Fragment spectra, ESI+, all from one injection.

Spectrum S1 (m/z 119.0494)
strong (>30%): 91.0545 [C7H7+ (loss of CO)]
medium (5-30%): 58.0656 59.0723 65.0383 [C5H5+ (loss of C3H2O)] 72.0802 75.0219 119.0499 [C8H7O+ (precursor)]
weak (<5%): 51.0218 53.0005 55.0545 62.0166 73.0837 74.0135 76.0733 83.0493 92.0581
Ion formula C8H7O+; adduct and structure open. A better scan would help confirm this. (p = 0.98). Retention 1.9 min.
Ranked candidates: Benzofuran, c1ccc2occc2c1 as [M+H]+, p=10%; Phenylacetic acid, O=C(O)Cc1ccccc1 as [M+H-H2O]+, p=7%; 1H-2-benzofuran-2-ium, C1=[O+]Cc2ccccc21 as [M]+, p=5%; other, p=78%

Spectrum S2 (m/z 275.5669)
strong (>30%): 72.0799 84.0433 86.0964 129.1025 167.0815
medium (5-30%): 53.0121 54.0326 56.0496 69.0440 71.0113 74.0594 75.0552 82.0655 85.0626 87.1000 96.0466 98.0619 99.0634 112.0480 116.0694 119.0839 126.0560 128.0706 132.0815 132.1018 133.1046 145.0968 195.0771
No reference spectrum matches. No confident formula. Fragments with one fitting formula: 75.0552 C2H7N2O+, 74.0594 C3H8NO+, 56.0496 C3H6N+. Retention 2.1 min.

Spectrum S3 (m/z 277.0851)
strong (>30%): 84.0437 [C4H6NO+] 130.0493 [C5H8NO3+] 167.0808 [C8H11N2O2+] 213.0874 [C9H13N2O4+ (loss of CH4OS)]
medium (5-30%): 54.0334 [C3H4N+] 56.0487 [C3H6N+] 72.0806 [C4H10N+] 74.0229 [C2H4NO2+] 74.0597 [C3H8NO+] 85.0536 86.0597 [C4H8NO+] 91.0522 114.0554 [C5H8NO2+] 129.1041 139.0893 148.0577 155.0858 157.0942 159.1122 [C7H15N2O2+] 159.1243 160.0610 [C6H10NO4+] 166.0523 178.0485 188.0695 201.1227 [C9H17N2O3+ (loss of CO2S)] 214.0909 235.1164
weak (<5%): 68.0474
Ion C10H17N2O5S+, likely [M+H]+ of C10H16N2O5S; structure open. (p = 0.79). Retention 2.0 min.
Ranked candidates: CS(=O)CCC(NC(=O)C1CCC(=O)N1)C(=O)O as [M+H]+ (in silico), p=11%; CS(=O)CCC(N)C(=O)NC(CCC(=O)O)C(=O)O as [M+H-H2O]+ (in silico), p=4%; other, p=85%

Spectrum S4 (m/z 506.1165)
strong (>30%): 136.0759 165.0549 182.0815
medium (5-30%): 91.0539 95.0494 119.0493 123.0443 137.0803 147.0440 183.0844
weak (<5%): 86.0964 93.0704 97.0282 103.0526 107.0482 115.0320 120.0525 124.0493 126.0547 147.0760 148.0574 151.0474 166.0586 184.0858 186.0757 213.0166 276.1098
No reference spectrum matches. No confident formula. Fragments with one fitting formula: 136.0759 C8H10NO+, 123.0443 C7H7O2+, 95.0494 C6H7O+, 91.0539 C7H7+. Commonly read as 136.0759 (tyrosine immonium), 91.0539 (benzyl or tropylium), though other structures fit. Retention 2.0 min.

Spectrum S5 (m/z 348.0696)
strong (>30%): 81.0333 [C5H5O+] 119.0351 [C5H3N4+] 132.1028 135.0303 [C5H3N4O+] 136.0619 [C5H6N5+] 152.0568 [C5H6N5O+]
medium (5-30%): 72.0804 [C4H10N+] 84.0437 [C4H6NO+] 84.0792 85.0275 86.0956 [C5H12N+] 87.1016 90.0542 [C3H8NO2+] 91.0544 [C7H7+] 95.0487 98.9823 123.0455 129.1012 130.0494 [C5H8NO3+] 131.1164 137.0424 137.0580 165.0549 168.0534 [C3H11N3O3P+] 173.1279 182.0819 200.0567 [C9H6N5O+] 201.1247
Best ion formula, uncertain: C10H15N5O7P+. (p = 0.68). Retention 2.1 min.
Ranked candidates for C10H14N5O7P [M+H]+: 2'-Deoxyguanosine 5'-monophosphate, Nc1nc(O)c2ncn(C3CC(O)C(COP(=O)(O)O)O3)c2n1, p=22%; other, p=78%

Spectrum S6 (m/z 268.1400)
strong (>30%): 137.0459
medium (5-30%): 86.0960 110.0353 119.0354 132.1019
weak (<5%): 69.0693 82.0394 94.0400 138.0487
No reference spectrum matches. Tentative formulas, best first: C11H18N5O3+ (score 0.61, explains 93%). If right, neutral C11H17N5O3, [M+H]+. Assuming C11H18N5O3+: fragment formulas: 137.0459 C5H5N4O+, 132.1019 C6H14NO2+, 119.0354 C5H3N4+, 110.0353 C4H4N3O+, 86.0960 C5H12N+. Retention 1.9 min.

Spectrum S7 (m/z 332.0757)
strong (>30%): 136.0622 [C5H6N5+]
medium (5-30%): 81.0334 [C5H5O+] 119.0355 [C5H3N4+] 137.0646
weak (<5%): 53.0385 55.0536 60.0432 69.0697 82.0344 86.0954 109.0510 123.0529 125.0463 152.0553 155.0827 159.1118 182.0824
[M+H]+ of C10H14N5O6P; a weak lead is Deoxyadenosine monophosphate, Nc1ncnc2c1ncn2C1CC(O)C(COP(=O)(O)O)O1 or something close to it. (p = 0.66). Retention 2.0 min.
Ranked candidates for C10H14N5O6P [M+H]+: Deoxyadenosine monophosphate, Nc1ncnc2c1ncn2C1CC(O)C(COP(=O)(O)O)O1, p=38%; Nc1ncc2ncn(C3CC(O)C(COP(=O)(O)O)O3)c2n1, p=4%; other, p=58%

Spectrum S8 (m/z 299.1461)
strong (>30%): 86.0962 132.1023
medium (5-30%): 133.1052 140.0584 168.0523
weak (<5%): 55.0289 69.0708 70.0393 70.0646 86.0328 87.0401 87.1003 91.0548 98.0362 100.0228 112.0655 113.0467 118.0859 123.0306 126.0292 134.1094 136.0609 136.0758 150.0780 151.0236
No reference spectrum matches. No confident formula. Fragments with one fitting formula: 132.1023 C6H14NO2+, 86.0962 C5H12N+. Commonly read as 86.0962 (leucine or isoleucine immonium), though other structures fit. Retention 2.0 min.

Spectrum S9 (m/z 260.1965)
strong (>30%): 84.0439 [C4H6NO+] 84.0803 [C5H10N+] 130.0500 [C5H8NO3+]
medium (5-30%): 56.0491 [C3H6N+] 101.1074 [C5H13N2+] 129.1022 [C6H13N2O+] 131.0533 147.1127 [C6H15N2O2+] 243.1706 [C12H23N2O3+ (loss of NH3)]
weak (<5%): 67.0539 85.0474 85.0836 86.0961 102.0912 130.0867 197.1652 260.1974 [C12H26N3O3+ (precursor)]
[M+H]+ of C12H25N3O3; a weak lead is H-Lys-Leu-OH, CC(C)CC(NC(=O)C(N)CCCCN)C(=O)O or something close to it. (p = 0.53). Retention 1.8 min.

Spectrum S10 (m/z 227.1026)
strong (>30%): 70.0647 [C4H8N+] 84.0435 [C4H6NO+] 116.0705 [C5H10NO2+] 167.0815 [C8H11N2O2+ (loss of C2H4O2)]
medium (5-30%): 55.0181 [C3H3O+] 55.0542 [C4H7+] 56.0494 [C3H6N+] 71.0685 74.0586 80.0484 84.0807 [C5H10N+] 85.0424 86.0960 [C5H12N+] 93.0443 [C5H5N2+] 95.0276 95.0609 [C5H7N2+] 97.0394 [C4H5N2O+] 110.0707 125.0744 129.1028 [C6H13N2O+ (loss of C4H2O3)] 135.0903 147.1148 156.0775 181.0967 [C9H13N2O2+ (loss of CH2O2)] 182.1002 183.0335 209.1286 210.0247
Ion C10H15N2O4+, likely [M+H]+ of C10H14N2O4; structure open. (p = 0.80). Retention 1.8 min.

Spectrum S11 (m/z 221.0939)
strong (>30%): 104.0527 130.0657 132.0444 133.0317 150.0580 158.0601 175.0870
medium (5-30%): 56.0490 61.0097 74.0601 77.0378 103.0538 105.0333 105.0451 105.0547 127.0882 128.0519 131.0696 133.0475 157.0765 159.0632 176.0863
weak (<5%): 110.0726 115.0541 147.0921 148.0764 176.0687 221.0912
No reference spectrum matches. No confident formula. Fragments with one fitting formula: 157.0765 C10H9N2+, 130.0657 C9H8N+, 105.0451 C6H5N2+, 103.0538 C8H7+, 74.0601 C3H8NO+, 56.0490 C3H6N+. Commonly read as 130.0657 (indole methylene), though other structures fit. Retention 1.9 min.

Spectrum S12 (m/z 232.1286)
strong (>30%): 86.0960 [C5H12N+] 127.0867 [C6H11N2O+] 152.0706 [C8H10NO2+ (loss of CH8N2O2)]
medium (5-30%): 55.0539 [C4H7+] 56.0489 [C3H6N+] 69.0695 [C5H9+] 70.0280 [C3H4NO+] 70.0646 [C4H8N+] 72.0801 [C4H10N+] 80.0124 [C4H2NO+] 84.0809 [C5H10N+] 87.0549 [C3H7N2O+] 98.0237 [C4H4NO2+] 99.0919 [C5H11N2+] 110.0240 [C5H4NO2+] 129.1023 [C6H13N2O+] 173.0921 [C7H13N2O3+ (loss of C2H5NO)] 198.0767
weak (<5%): 74.0598 [C3H8NO+] 82.0655 85.0392 [C3H5N2O+] 102.0555 116.0718 118.0872 [C5H12NO2+] 120.0670 141.1022 153.0741 155.0814
[M+H]+ of C9H17N3O4; a weak lead is Asn-Val, CC(C)C(NC(=O)C(N)CC(N)=O)C(=O)O or something close to it. (p = 0.67). Retention 1.8 min.
Ranked candidates for C9H17N3O4 [M+H]+: Asn-Val, CC(C)C(NC(=O)C(N)CC(N)=O)C(=O)O, p=67%; other, p=33%

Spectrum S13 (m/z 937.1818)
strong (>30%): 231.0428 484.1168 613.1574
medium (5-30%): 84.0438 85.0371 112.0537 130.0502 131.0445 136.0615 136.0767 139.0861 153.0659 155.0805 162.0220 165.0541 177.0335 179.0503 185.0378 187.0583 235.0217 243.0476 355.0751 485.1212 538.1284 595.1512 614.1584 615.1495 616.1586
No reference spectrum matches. No confident formula. Fragments with one fitting formula: 153.0659 C7H9N2O2+, 130.0502 C5H8NO3+, 84.0438 C4H6NO+. Retention 2.0 min.

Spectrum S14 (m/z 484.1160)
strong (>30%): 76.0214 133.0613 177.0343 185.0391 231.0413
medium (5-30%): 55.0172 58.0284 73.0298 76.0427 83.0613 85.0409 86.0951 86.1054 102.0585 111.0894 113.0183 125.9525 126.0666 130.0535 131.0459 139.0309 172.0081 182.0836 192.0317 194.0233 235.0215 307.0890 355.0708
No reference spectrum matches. No confident formula. Fragments with one fitting formula: 126.0666 C5H8N3O+, 58.0284 C2H4NO+, 55.0172 C3H3O+. Retention 2.1 min.

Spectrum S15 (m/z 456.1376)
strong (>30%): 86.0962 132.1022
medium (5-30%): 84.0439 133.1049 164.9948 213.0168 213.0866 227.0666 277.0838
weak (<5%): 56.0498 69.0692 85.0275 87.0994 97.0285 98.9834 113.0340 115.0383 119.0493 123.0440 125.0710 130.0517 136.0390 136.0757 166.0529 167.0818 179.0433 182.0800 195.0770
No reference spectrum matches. Tentative formulas, best first: C15H27N3O11P+ (score 0.37, explains 84%); C20H23N3NaO8+ (score 0.20, explains 84%). Fragments with one fitting formula: 132.1022 C6H14NO2+, 86.0962 C5H12N+, 84.0439 C4H6NO+. Commonly read as 86.0962 (leucine or isoleucine immonium), though other structures fit. Retention 2.0 min.

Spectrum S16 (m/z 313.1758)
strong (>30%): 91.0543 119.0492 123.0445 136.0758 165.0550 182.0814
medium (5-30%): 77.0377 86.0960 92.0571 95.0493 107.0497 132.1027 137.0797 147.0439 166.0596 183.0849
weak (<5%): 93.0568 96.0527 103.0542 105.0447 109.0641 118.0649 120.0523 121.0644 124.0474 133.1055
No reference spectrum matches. Tentative formulas, best first: C15H25N2O5+ (score 0.52, explains 79%). If right, neutral C15H24N2O5, [M+H]+. Assuming C15H25N2O5+: main product ions: 182.0814 C9H12NO3+, 165.0550 C9H9O3+, 147.0439 C9H7O2+, 136.0758 C8H10NO+, 132.1027 C6H14NO2+, 123.0445 C7H7O2+, 119.0492 C8H7O+, 107.0497 C7H7O+, 105.0447 C6H5N2+, 95.0493 C6H7O+, 91.0543 C7H7+, 86.0960 C5H12N+, 77.0377 C6H5+. Retention 2.0 min.

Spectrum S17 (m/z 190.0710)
strong (>30%): 84.0436 [C4H6NO+] 130.0496 [C5H8NO3+ (loss of C2H4O2)]
medium (5-30%): 56.0499 [C3H6N+] 72.0818 [C4H10N+] 77.0367 89.0383 102.0566 103.0534 116.0511 117.0576 118.0654 118.0882 119.0649 127.0528 133.0593 143.0737 144.0980 148.0592 154.0627 171.0921 185.1187
Ion C7H12NO5+, likely [M+H]+ of C7H11NO5; structure open. A better scan would help confirm this. (p = 0.76). Retention 2.0 min.
Ranked candidates for C7H11NO5 [M+H]+: N-acetyl-dl-glutamic acid, CC(=O)NC(CCC(=O)O)C(=O)O, p=23%; other, p=77%

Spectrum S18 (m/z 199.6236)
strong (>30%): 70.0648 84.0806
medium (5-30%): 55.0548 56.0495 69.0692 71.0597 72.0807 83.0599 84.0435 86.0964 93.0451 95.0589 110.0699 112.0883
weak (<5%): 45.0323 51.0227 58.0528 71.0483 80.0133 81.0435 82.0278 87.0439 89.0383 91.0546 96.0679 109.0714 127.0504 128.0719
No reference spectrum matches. No confident formula. Retention 1.8 min.

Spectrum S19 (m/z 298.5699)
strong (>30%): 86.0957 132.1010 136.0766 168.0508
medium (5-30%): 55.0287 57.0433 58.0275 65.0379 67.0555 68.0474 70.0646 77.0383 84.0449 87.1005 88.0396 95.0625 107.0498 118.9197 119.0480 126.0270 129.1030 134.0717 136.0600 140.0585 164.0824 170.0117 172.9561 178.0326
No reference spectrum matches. No confident formula. Fragments with one fitting formula: 88.0396 C3H6NO2+, 84.0449 C4H6NO+, 77.0383 C6H5+, 70.0646 C4H8N+, 55.0287 C2H3N2+. Commonly read as 84.0449 (glutamate or glutamine fragment), though other structures fit. Retention 2.1 min.

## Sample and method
Species: Pseudomonas aeruginosa
Acquired on: timsTOF Pro
Medium: LB medium
Time: grown to OD600 about 2
Method: reversed-phase C18 LC-MS, ESI positive, timsTOF Pro
Material: bacterial cell pellet
Extract: methanol
Strain: isolate ESP046
Study: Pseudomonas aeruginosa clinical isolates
